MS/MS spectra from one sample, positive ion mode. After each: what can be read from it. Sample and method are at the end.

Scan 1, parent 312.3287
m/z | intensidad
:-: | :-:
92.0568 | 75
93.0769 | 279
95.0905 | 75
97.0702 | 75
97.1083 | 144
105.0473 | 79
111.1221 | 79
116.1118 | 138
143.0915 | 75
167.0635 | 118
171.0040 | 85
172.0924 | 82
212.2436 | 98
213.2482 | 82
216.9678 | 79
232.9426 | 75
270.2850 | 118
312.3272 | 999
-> Precursor loses C3H6 to 270.2850. Eluted at 4.6 min.

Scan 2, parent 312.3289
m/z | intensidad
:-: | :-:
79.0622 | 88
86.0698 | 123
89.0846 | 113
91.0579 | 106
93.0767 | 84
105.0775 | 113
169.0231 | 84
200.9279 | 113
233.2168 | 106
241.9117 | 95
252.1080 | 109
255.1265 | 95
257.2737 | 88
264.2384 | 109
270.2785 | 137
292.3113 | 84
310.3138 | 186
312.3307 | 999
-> Ion formula probably C20H42NO+. The call may need more than this one scan. Eluted at 4.6 min.

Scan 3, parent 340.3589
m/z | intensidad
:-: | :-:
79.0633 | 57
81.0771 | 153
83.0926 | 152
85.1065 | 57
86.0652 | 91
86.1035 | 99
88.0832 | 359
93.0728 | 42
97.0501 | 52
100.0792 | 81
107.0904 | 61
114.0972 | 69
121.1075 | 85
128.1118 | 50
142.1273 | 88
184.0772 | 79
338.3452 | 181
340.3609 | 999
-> Ion formula probably C22H46NO+. The call may need more than this one scan. Eluted at 4.7 min.

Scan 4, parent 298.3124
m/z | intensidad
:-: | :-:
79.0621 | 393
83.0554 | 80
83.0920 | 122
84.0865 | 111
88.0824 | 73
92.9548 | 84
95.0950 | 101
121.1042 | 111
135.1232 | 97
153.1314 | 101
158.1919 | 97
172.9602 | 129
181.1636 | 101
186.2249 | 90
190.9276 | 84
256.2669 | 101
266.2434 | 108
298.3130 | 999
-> Precursor loses C3H6 to 256.2669. Small ions: 158.1919 C10H24N+. Eluted at 4.7 min.

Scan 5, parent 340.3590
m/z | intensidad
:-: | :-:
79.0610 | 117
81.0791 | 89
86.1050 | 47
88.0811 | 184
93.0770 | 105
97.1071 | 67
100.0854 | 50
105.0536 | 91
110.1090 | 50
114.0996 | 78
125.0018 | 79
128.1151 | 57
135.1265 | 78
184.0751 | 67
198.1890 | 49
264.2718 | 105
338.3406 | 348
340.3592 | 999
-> Unassigned. Eluted at 4.7 min.

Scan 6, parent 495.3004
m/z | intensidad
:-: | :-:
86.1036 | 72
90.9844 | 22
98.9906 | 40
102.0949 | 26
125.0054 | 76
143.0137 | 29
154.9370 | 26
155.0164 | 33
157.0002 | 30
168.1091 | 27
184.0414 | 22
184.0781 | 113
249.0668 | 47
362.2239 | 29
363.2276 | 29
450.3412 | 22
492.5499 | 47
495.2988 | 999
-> Ion formula C29H45NaO3P+; adduct and structure open. This ion alone may not settle the call. Eluted at 4.8 min.

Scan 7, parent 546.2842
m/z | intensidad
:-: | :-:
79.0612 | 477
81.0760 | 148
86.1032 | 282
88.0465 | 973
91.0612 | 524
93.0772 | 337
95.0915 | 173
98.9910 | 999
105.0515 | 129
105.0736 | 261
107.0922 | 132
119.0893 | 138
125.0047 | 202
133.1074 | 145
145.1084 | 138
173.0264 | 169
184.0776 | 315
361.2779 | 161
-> Ion formula probably C24H46NNaO9P+. This ion alone may not settle the call. Much of the strong signal is not assigned to this ion. Eluted at 4.8 min.

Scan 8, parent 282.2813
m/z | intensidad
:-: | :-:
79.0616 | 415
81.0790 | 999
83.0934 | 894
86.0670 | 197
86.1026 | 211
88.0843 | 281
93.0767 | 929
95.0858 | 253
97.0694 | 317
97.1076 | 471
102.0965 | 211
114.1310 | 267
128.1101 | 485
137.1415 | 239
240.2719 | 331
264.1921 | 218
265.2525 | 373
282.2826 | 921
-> Precursor loses C2H2O to 240.2719. Small ions: 95.0858 C7H11+. Eluted at 4.8 min.

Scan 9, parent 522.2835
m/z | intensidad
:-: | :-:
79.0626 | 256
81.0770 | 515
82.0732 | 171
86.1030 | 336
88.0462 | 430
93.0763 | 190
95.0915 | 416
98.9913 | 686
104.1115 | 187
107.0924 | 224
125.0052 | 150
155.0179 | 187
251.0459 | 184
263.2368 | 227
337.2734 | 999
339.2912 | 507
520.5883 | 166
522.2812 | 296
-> Ion C24H45NO9P+, likely [M+H]+ of C24H44NO9P; structure open. Eluted at 4.9 min.

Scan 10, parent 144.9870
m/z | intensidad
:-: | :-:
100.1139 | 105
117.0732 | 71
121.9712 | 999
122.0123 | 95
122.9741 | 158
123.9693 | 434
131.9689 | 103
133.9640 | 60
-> Reads as inorganic or metal-containing ion. Eluted at 5.0 min.

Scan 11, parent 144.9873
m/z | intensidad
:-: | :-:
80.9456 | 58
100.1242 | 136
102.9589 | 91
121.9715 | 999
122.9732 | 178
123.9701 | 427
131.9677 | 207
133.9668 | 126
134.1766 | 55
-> Reads as inorganic or metal-containing ion. Eluted at 5.0 min.

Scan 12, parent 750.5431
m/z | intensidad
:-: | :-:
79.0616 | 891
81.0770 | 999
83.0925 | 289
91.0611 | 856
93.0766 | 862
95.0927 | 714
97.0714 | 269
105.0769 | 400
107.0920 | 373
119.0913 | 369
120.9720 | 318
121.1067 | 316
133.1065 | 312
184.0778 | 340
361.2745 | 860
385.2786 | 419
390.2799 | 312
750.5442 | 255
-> Ion formula probably C43H77NO7P+. Eluted at 5.1 min.

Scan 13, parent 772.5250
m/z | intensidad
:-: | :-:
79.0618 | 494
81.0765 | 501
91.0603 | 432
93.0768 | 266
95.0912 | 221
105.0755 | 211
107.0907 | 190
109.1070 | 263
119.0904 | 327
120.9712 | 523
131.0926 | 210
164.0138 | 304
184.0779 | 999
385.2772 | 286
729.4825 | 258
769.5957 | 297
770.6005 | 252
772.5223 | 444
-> Ion formula probably C43H76NNaO7P+. This ion alone may not settle the call. Eluted at 5.2 min.

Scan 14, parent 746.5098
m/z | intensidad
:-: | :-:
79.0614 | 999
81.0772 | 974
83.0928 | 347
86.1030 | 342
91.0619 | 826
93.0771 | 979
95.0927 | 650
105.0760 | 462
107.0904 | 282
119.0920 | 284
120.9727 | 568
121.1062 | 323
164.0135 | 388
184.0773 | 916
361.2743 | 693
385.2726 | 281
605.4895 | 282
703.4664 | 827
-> Ion formula C41H74NNaO7P+; adduct and structure open. This ion alone may not settle the call. Eluted at 5.2 min.

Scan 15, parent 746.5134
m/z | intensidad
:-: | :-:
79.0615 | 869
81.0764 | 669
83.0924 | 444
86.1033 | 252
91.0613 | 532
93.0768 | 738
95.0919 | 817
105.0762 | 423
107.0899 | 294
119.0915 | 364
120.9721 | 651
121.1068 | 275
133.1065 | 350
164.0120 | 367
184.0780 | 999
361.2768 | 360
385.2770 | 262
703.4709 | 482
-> Ion formula probably C41H74NNaO7P+. This ion alone may not settle the call. Eluted at 5.2 min.

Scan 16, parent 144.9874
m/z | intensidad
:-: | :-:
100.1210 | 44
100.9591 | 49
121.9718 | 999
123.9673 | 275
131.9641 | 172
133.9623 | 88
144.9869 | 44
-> Reads as inorganic or metal-containing ion. Eluted at 5.2 min.

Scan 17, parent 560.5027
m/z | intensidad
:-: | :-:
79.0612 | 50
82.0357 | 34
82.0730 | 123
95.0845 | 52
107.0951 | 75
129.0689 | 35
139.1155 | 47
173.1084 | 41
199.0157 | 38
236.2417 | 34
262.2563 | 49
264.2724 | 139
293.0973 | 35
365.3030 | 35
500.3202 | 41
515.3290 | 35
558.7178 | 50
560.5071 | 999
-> Ion formula C34H67NNaO3+; adduct and structure open. This ion alone may not settle the call. Eluted at 5.2 min.

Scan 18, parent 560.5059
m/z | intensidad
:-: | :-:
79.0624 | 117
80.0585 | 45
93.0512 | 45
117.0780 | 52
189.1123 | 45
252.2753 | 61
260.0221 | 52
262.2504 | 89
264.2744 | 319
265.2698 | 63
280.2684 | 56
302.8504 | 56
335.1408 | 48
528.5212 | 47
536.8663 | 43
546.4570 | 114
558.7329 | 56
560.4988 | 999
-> Ion formula probably C34H67NNaO3+. This ion alone may not settle the call. Eluted at 5.2 min.

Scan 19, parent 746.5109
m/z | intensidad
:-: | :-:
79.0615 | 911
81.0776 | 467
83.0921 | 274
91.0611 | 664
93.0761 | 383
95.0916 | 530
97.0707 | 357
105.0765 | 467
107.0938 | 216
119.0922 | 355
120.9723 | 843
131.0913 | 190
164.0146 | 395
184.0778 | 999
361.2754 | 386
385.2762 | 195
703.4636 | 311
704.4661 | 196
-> Ion formula probably C41H74NNaO7P+. This ion alone may not settle the call. Eluted at 5.3 min.

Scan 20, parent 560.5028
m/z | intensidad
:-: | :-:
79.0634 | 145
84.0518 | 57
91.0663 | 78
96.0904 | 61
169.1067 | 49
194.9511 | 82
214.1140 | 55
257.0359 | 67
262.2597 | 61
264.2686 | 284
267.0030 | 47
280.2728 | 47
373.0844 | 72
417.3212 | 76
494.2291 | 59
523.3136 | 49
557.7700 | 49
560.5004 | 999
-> Ion formula C34H67NNaO3+; adduct and structure open. This ion alone may not settle the call. Eluted at 5.3 min.

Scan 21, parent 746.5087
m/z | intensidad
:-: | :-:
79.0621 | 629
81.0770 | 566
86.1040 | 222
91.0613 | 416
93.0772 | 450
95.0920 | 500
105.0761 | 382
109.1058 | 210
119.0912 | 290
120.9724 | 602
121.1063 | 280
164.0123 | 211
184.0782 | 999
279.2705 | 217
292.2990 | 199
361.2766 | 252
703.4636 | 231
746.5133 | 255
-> Ion formula probably C43H73NO7P+. Eluted at 5.3 min.

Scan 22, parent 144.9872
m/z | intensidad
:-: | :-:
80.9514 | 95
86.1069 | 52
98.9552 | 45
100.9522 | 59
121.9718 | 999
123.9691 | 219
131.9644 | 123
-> Reads as inorganic or metal-containing ion. Eluted at 5.3 min.

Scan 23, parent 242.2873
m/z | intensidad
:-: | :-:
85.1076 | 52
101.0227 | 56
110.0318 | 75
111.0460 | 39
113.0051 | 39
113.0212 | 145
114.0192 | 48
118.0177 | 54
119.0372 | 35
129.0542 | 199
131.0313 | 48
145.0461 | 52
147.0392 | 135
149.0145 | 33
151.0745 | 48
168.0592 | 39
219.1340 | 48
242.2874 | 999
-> Unassigned. Eluted at 5.4 min.

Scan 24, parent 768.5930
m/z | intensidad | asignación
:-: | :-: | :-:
86.1034 | 236 | 
125.0049 | 144 | 
184.0777 | 999 | C12H10NO+
185.0825 | 85 | 
768.5900 | 43 | C44H83NO7P+ (precursor)
-> Probably PC O-36:4, C44H82NO7P, as [M+H]+. Eluted at 5.5 min.

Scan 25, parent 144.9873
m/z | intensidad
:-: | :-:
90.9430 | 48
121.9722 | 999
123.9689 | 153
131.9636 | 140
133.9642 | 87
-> Reads as inorganic or metal-containing ion. A better scan would help confirm this. Eluted at 5.5 min.

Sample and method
Species: Mus musculus
Instrument: impact
Preparation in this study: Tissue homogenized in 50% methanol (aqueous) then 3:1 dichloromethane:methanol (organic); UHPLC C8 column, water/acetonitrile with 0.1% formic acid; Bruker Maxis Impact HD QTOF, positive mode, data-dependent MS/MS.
Time: 8 weeks post-infection
Treatment: Leishmania major infection
Material: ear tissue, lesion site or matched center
Extract: aqueous (50% methanol)
Project: Leishmania major ear infection Apr 2017
Tags: cutaneous leishmaniasis, ear
Accession: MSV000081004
